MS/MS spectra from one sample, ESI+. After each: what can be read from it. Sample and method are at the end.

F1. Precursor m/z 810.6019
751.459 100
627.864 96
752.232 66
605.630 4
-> Ion formula C44H86NNaO8P+; adduct and structure open. This scan alone may not settle the call. Much of the strong signal is not assigned to this ion. Observed at 22.1 min.

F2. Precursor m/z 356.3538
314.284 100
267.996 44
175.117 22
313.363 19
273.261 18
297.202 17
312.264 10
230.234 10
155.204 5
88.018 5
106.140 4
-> Best ion formula, uncertain: C22H46NO2+. Much of the strong signal is not assigned to this ion. Observed at 22.6 min.

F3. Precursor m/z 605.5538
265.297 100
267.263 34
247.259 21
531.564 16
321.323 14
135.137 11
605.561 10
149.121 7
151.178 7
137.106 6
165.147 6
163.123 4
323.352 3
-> Best ion formula, uncertain: C39H73O4+. This scan alone may not settle the call. Much of the strong signal is not assigned to this ion. Observed at 22.5 min.

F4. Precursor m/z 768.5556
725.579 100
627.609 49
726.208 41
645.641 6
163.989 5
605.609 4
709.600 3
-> Ion formula C41H80NNaO8P+; adduct and structure open. This scan alone may not settle the call. Observed at 22.5 min.

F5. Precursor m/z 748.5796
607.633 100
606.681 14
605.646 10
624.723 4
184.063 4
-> Best ion formula, uncertain: C41H81NO8P+. The selected precursor is its M+2 isotope peak. Observed at 22.5 min.

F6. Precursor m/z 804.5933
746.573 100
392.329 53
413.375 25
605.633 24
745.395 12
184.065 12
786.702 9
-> Best ion formula, uncertain: C47H83NO7P+. This scan alone may not settle the call. Much of the strong signal is not assigned to this ion. Observed at 22.5 min.

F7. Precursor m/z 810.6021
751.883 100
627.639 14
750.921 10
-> Best ion formula, uncertain: C44H86NNaO8P+. This scan alone may not settle the call. Much of the strong signal is not assigned to this ion. Observed at 22.4 min.

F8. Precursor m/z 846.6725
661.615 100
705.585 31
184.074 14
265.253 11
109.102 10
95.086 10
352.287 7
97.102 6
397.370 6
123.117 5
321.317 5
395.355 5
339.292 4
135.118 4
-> Fragments with one fitting formula: 123.117 C9H15+, 109.102 C8H13+, 97.102 C7H13+, 95.086 C7H11+. Observed at 22.3 min.

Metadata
Organism or sample type: Homo sapiens
Acquired on: LTQ Orbitrap Velos
This injection: treatment: viral protein orf10 plasmid; time: 48 h; material: cells; strain: HEK293T
Data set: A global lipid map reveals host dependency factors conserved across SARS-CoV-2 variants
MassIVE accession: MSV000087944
